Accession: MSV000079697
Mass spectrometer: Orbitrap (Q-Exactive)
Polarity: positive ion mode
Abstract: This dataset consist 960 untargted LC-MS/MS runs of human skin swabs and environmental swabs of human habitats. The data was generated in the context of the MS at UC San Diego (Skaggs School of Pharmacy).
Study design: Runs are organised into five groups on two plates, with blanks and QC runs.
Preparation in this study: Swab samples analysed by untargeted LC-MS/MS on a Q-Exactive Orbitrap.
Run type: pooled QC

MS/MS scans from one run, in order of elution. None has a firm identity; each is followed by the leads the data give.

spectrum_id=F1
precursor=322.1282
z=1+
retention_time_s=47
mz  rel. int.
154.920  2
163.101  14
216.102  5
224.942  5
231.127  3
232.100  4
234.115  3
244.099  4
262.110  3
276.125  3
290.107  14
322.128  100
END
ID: Ion formula probably C16H20NO6+. This ion alone may not settle the call.

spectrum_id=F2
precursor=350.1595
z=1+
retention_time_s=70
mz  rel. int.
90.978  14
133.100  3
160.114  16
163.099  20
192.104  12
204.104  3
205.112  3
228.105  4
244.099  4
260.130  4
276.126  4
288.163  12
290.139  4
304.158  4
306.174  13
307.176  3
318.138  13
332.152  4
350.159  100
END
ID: Ion formula probably C18H24NO6+.

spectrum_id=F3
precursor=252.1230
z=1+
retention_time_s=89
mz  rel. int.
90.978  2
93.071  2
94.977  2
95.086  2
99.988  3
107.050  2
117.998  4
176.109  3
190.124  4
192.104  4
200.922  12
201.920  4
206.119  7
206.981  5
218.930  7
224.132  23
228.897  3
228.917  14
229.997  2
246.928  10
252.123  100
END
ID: Ion formula probably C13H18NO4+. This ion alone may not settle the call.

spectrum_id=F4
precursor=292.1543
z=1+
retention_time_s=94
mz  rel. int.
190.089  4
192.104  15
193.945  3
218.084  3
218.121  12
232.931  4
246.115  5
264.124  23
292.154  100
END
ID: Ion formula probably C16H22NO4+.

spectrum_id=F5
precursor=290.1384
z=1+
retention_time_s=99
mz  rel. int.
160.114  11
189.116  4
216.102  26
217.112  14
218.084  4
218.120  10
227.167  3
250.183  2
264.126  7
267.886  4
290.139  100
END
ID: Ion formula C16H20NO4+; adduct and structure open. This ion alone may not settle the call.

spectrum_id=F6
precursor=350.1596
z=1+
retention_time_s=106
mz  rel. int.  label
90.978  4
160.112  4  C11H14N+
163.099  38  C10H13NO+•
164.105  5
188.110  5
200.107  12  C13H14NO+
204.104  3
216.101  9  C13H14NO2+
228.105  3
231.126  5  C14H17NO2+•
234.115  3
244.096  15
248.128  5  C14H18NO3+
262.144  8  C15H20NO3+ (C3H4O3 lost)
272.092  9  C15H14NO4+ (C3H10O2 lost)
274.148  3
276.123  6
290.106  3
290.143  6
318.133  29  C17H20NO5+ (CH4O lost)
319.136  7
350.159  100  C18H24NO6+ precursor
END
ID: Ion C18H24NO6+, likely [M+H]+ of C18H23NO6; structure open. (p = 0.80)

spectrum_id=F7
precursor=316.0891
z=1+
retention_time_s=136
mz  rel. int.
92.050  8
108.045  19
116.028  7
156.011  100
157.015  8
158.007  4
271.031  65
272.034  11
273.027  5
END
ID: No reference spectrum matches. No confident formula. Losses from the precursor: C2H7N to 271.031. Low-mass fragments fit 108.045 C6H6NO+, 92.050 C6H6N+.

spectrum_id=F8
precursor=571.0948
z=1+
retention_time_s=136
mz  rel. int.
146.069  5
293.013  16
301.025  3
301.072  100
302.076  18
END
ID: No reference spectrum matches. Candidate ion formulas, none certain: C25H23N4O8S2+ (100% of fragment height).

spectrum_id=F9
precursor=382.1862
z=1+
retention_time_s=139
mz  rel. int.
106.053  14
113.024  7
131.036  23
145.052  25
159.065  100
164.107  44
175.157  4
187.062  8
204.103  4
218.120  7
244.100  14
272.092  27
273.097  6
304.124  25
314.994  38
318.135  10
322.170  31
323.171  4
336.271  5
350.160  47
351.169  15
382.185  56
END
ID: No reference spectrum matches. No confident formula. Low-mass fragments fit 145.052 C7H5N4+, 113.024 C5H5O3+.

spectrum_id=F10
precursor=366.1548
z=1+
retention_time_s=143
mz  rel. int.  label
149.084  9  C9H11NO+•
149.120  29  C10H15N+•
163.099  16  C10H13NO+•
164.107  62  C10H14NO+
165.110  8
175.099  49  C11H13NO+•
176.107  36  C11H14NO+
177.115  58  C11H15NO+•
178.118  8
192.102  34  C11H14NO2+
200.107  11  C13H14NO+
204.102  34  C12H14NO2+
205.108  12
212.107  17  C14H14NO+
216.102  18  C13H14NO2+
221.105  17  C12H15NO3+•
228.102  18  C14H14NO2+
244.097  12  C14H14NO3+
246.112  15  C14H16NO3+
256.097  10  C15H14NO3+
274.144  14  C16H20NO3+ (C2H4O4 lost)
366.155  100  C18H24NO7+ precursor
END
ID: Ion formula probably C18H24NO7+. (p = 0.63)

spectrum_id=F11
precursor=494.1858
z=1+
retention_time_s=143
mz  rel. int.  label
160.112  2  C11H14N+
177.070  2
188.107  2  C12H14NO+
206.120  1
251.154  3
252.126  2
279.117  7
279.153  1  C15H23N2OS+
280.120  12  C15H14N5O+
280.157  1
281.126  5
291.153  1  C16H23N2OS+
307.143  2
308.151  5  C17H18N5O+
309.163  2
311.102  3  C17H15N2O4+
323.139  2  C19H19N2O3+
339.133  2  C17H17N5O3+•
340.142  2
466.153  13
467.156  4
494.185  100  C25H28N5O4S+ precursor
END
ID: Ion formula probably C25H28N5O4S+. (p = 0.56).
Ranked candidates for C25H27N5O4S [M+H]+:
  CCN(CC)c1ccc2cc(Nc3ccc(S(=O)(=O)Nc4nc(C)cc(C)n4)cc3)c(=O)oc2c1 (in silico) (0.11)
  none of these (0.89)

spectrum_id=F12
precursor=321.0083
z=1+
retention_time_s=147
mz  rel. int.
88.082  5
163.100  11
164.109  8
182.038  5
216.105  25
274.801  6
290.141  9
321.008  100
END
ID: Ion formula C10H10N4NaO3S2+; adduct and structure open. This ion alone may not settle the call.

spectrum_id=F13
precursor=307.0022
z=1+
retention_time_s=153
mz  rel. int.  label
156.012  1  C6H6NO2S+ (*S(=O)(=O)c1ccc(N)cc1)
231.958  1
307.002  100  C10H9ClN4NaO2S+ precursor
END
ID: [M+Na]+ of C10H9ClN4O2S, probably Sulfachloropyridazine, Nc1ccc(S(=O)(=O)Nc2ccc(Cl)nn2)cc1. This ion alone may not settle the call. (p = 0.85)

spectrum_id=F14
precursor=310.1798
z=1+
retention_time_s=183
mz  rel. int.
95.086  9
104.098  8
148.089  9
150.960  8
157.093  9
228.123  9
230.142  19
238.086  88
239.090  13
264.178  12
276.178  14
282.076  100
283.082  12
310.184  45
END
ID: Ion formula probably C20H24NO2+.

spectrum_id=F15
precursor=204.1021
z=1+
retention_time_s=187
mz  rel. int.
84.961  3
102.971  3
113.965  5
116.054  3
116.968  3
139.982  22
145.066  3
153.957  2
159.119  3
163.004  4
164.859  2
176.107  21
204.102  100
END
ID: Ion formula probably C12H14NO2+. This ion alone may not settle the call.

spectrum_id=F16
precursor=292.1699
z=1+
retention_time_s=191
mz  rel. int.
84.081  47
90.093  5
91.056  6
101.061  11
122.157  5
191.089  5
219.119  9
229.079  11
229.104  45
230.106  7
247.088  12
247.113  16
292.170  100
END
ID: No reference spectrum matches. No confident formula. Losses from the precursor: C2H7N to 247.113. Low-mass fragments fit 84.081 C5H10N+.

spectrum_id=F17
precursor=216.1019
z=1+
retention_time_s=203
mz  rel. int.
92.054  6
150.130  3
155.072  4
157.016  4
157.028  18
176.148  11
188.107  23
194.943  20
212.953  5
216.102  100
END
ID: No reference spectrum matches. No confident formula. Losses from the precursor: CO to 188.107, C3H9N to 157.028.

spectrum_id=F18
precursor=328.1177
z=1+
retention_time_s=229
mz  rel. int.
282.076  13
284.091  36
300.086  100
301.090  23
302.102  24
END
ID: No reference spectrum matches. No confident formula. Losses from the precursor: C2H4 to 300.086, C2H6O to 282.076.

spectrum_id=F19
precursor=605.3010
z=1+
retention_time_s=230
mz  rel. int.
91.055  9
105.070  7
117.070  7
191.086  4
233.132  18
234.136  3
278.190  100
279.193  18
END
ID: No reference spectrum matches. No confident formula. Low-mass fragments fit 117.070 C9H9+, 105.070 C8H9+, 91.055 C7H7+.

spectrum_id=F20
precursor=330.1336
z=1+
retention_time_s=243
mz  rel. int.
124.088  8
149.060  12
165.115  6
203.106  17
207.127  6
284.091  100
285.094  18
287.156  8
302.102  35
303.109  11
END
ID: Ion formula C18H20NO5+; adduct and structure open.

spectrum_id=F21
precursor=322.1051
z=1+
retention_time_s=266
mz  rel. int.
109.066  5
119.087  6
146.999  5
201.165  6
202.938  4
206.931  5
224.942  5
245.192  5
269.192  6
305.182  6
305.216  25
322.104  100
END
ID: Ion formula C17H17NNaO4+; adduct and structure open. This ion alone may not settle the call.

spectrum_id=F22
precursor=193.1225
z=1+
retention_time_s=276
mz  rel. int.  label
89.060  4
105.071  2
107.049  5  C7H7O+ (C5H10O lost)
109.065  6  C7H9O+ (C5H8O lost)
109.960  3
133.067  3
135.044  70  C8H7O2+ (C4H10 lost)
136.047  4
137.060  30  C8H9O2+ (C4H8 lost)
138.065  3
193.122  100  C12H17O2+ precursor
END
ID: Ion C12H17O2+, likely [M+H]+ of C12H16O2; structure open. (p = 0.82)
